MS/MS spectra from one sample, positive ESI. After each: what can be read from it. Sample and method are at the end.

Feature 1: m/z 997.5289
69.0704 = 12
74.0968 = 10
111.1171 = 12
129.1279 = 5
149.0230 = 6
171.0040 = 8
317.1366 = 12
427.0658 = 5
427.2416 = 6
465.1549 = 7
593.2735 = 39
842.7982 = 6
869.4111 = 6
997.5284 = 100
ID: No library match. Formula: undetermined. By mass alone: 129.1279 C8H17O+, 111.1171 C8H15+, 74.0968 C4H12N+, 69.0704 C5H9+. Retention time: 12.0 min.

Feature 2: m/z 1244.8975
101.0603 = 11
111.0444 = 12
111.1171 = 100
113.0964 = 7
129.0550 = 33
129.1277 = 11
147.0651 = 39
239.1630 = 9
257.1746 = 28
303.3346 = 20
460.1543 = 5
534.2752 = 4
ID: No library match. Formula: undetermined. By mass alone: 129.1277 C8H17O+, 129.0550 C6H9O3+, 111.1171 C8H15+, 111.0444 C6H7O2+, 101.0603 C5H9O2+. Retention time: 12.1 min.

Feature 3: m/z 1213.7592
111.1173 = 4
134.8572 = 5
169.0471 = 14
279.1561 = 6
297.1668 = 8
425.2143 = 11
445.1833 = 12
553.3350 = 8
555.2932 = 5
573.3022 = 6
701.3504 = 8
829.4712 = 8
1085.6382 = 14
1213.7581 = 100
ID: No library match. Formula: undetermined. By mass alone: 111.1173 C8H15+. Retention time: 12.4 min.

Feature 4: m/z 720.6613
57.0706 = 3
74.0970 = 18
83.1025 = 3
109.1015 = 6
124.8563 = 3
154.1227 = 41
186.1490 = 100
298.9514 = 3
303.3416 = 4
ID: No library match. Tentative formulas, best first: C44H86N3O4+ 0.29. By mass alone: 154.1227 C9H16NO+, 109.1015 C8H13+, 74.0970 C4H12N+. Retention time: 12.8 min.

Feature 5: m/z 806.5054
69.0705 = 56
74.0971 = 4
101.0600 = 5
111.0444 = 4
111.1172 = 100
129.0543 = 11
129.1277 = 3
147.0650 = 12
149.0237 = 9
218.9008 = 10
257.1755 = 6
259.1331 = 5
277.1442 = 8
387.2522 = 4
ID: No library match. Formula: undetermined. By mass alone: 111.1172 C8H15+, 101.0600 C5H9O2+, 69.0705 C5H9+. Retention time: 11.7 min.

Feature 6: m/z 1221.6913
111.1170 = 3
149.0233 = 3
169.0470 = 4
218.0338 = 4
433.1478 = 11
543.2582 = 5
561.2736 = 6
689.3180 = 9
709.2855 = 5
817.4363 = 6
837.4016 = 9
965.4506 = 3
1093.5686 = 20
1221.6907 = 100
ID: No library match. Formula: undetermined. By mass alone: 111.1170 C8H15+. Retention time: 11.6 min.

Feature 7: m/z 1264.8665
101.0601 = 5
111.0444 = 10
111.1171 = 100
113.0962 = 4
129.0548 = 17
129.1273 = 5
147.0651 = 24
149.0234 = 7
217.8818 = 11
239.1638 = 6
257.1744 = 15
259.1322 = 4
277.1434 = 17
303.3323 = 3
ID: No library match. Formula: undetermined. By mass alone: 149.0234 C8H5O3+, 129.0548 C6H9O3+, 111.1171 C8H15+, 111.0444 C6H7O2+, 101.0601 C5H9O2+. Retention time: 12.4 min.

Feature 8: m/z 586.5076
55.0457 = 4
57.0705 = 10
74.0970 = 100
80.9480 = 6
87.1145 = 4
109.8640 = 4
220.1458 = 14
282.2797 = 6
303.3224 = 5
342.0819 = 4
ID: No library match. Formula: undetermined. By mass alone: 74.0970 C4H12N+, 57.0705 C4H9+. Retention time: 12.0 min.

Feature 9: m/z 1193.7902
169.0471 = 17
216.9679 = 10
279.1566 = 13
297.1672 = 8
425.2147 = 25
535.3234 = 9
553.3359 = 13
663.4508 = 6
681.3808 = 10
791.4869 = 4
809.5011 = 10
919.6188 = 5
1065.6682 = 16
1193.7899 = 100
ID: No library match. Formula: undetermined. Retention time: 12.1 min.

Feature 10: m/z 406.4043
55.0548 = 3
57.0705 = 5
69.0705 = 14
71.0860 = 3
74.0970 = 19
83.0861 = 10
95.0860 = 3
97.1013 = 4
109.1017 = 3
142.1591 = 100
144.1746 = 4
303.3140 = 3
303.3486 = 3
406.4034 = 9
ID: The ion is C27H52NO+. (p = 0.97). Retention time: 12.8 min.
Chance of each structure for C27H51NO [M+H]+: 0.11 N-nonyloctadeca-9,12-dienamide, CCCCCC=CCC=CCCCCCCCC(=O)NCCCCCCCCC | 0.89 not listed

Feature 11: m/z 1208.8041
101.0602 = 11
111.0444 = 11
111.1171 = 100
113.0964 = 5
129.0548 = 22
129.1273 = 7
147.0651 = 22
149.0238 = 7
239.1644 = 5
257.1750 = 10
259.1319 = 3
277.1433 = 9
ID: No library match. Formula: undetermined. By mass alone: 129.0548 C6H9O3+, 113.0964 C7H13O+, 111.1171 C8H15+, 111.0444 C6H7O2+, 101.0602 C5H9O2+. Retention time: 12.3 min.

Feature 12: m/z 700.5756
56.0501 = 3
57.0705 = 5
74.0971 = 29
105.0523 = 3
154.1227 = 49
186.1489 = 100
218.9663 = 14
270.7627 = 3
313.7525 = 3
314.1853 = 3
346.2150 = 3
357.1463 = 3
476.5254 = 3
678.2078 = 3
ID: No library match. Formula: undetermined. By mass alone: 154.1227 C9H16NO+, 74.0971 C4H12N+. Retention time: 11.7 min.

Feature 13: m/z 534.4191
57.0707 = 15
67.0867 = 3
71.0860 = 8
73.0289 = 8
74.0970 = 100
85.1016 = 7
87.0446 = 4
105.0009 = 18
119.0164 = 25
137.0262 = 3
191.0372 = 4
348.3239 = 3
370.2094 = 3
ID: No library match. Tentative formulas, best first: C29H60NO5S+ 0.36. By mass alone: 85.1016 C6H13+, 74.0970 C4H12N+, 73.0289 C3H5O2+, 71.0860 C5H11+. Retention time: 11.6 min.

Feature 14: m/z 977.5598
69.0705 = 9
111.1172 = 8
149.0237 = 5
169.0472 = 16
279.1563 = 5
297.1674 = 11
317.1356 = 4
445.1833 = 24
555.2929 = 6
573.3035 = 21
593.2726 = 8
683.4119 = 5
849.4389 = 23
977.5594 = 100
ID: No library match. Formula: undetermined. By mass alone: 111.1172 C8H15+, 69.0705 C5H9+. Retention time: 11.7 min.

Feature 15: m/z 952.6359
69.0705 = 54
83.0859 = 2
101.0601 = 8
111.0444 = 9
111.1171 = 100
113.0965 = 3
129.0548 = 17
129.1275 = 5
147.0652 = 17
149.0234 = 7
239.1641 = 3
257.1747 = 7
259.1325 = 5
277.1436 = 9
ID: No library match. Formula: undetermined. By mass alone: 129.0548 C6H9O3+, 111.1171 C8H15+, 111.0444 C6H7O2+, 101.0601 C5H9O2+, 69.0705 C5H9+. Retention time: 11.5 min.

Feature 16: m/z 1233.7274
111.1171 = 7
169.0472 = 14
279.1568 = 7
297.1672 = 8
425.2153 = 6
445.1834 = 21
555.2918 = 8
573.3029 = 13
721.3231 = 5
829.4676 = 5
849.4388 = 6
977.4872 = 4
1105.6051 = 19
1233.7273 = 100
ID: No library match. Formula: undetermined. By mass alone: 111.1171 C8H15+. Retention time: 12.7 min.

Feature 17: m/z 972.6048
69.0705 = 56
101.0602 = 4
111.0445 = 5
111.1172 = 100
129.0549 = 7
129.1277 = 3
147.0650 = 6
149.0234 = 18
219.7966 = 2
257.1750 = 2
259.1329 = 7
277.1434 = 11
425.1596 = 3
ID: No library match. Formula: undetermined. By mass alone: 149.0234 C8H5O3+, 129.0549 C6H9O3+, 111.1172 C8H15+, 69.0705 C5H9+. Often a marker: 149.0234 (phthalate); isomers are possible. Retention time: 11.7 min.

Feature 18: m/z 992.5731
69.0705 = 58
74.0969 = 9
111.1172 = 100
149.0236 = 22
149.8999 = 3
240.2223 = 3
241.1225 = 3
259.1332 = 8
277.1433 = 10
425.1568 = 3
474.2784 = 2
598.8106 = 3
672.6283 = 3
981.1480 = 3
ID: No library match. Formula: undetermined. By mass alone: 111.1172 C8H15+, 74.0969 C4H12N+, 69.0705 C5H9+. Retention time: 11.9 min.

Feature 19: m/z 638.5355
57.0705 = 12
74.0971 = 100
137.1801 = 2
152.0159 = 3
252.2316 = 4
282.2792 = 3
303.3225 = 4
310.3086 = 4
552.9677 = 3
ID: Best ion formula, uncertain: C38H72NO6+. (p = 0.51). Retention time: 12.4 min.

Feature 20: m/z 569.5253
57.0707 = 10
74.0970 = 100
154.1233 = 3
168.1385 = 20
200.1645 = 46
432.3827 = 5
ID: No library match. Formula: undetermined. By mass alone: 168.1385 C10H18NO+, 74.0970 C4H12N+. Retention time: 11.7 min.

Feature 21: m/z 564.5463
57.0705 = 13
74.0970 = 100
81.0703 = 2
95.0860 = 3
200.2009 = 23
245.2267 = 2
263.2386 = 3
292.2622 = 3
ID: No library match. Tentative formulas, best first: C35H70N3O2+ 0.19. By mass alone: 74.0970 C4H12N+. Retention time: 12.5 min.

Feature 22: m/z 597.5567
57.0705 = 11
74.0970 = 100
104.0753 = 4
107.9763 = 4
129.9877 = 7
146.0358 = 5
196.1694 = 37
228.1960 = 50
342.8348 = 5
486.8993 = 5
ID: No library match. Formula: undetermined. By mass alone: 74.0970 C4H12N+, 57.0705 C4H9+. Retention time: 12.2 min.

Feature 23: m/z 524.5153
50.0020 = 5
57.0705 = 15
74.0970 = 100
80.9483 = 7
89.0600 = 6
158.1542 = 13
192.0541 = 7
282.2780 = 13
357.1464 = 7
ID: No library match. Tentative formulas, best first: C32H66N3O2+ 0.40. By mass alone: 158.1542 C9H20NO+, 89.0600 C4H9O2+, 74.0970 C4H12N+, 57.0705 C4H9+. Retention time: 12.1 min.

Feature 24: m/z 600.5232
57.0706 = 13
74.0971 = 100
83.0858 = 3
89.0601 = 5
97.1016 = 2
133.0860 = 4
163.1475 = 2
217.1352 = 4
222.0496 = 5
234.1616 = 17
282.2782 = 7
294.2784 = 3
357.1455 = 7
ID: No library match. Formula: undetermined. By mass alone: 89.0601 C4H9O2+, 74.0971 C4H12N+. Retention time: 12.3 min.

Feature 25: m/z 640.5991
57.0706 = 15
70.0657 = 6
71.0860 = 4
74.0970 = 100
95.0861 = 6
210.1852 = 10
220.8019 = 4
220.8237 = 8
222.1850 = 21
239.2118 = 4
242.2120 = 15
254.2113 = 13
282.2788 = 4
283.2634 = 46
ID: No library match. Tentative formulas, best first: C38H78N3O4+ 0.08. By mass alone: 95.0861 C7H11+, 74.0970 C4H12N+, 70.0657 C4H8N+. Retention time: 12.5 min.

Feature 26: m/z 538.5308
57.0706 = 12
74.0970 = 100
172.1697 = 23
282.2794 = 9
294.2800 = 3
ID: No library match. Tentative formulas, best first: C33H68N3O2+ 0.62. The first would be C33H67N3O2 as [M+H]+. By mass alone: 172.1697 C10H22NO+, 74.0970 C4H12N+. Retention time: 12.4 min.

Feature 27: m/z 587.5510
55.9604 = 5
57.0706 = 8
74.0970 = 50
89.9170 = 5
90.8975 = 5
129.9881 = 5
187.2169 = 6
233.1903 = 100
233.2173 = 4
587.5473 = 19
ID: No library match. Tentative formulas, best first: C38H71N2O2+ 0.58. The first would be C38H70N2O2 as [M+H]+. By mass alone: 74.0970 C4H12N+. Retention time: 12.0 min.

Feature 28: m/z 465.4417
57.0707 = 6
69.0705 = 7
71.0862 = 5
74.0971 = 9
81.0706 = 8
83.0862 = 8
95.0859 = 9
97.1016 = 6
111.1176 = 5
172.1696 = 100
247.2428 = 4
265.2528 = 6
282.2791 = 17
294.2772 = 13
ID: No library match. Formula: undetermined. By mass alone: 97.1016 C7H13+, 95.0859 C7H11+, 83.0862 C6H11+, 81.0706 C6H9+, 69.0705 C5H9+. Retention time: 12.4 min.

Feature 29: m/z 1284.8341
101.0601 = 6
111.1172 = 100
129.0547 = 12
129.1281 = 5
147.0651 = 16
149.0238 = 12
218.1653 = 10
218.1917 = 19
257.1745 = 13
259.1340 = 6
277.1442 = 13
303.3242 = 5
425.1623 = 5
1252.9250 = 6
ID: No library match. Formula: undetermined. By mass alone: 129.1281 C8H17O+, 129.0547 C6H9O3+, 111.1172 C8H15+, 101.0601 C5H9O2+. Retention time: 12.6 min.

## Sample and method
Source given for the study: environmental samples
Instrument: Q Exactive
Study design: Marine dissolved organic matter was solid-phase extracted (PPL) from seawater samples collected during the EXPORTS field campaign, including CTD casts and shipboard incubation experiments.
Method: LC-MS/MS positive mode, Q Exactive
Material: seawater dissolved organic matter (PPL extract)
Setting: CTD cast seawater
Study: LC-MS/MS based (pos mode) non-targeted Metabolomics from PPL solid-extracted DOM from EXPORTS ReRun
Keywords: dom, EXPORTS, Marine Metabolomics
MassIVE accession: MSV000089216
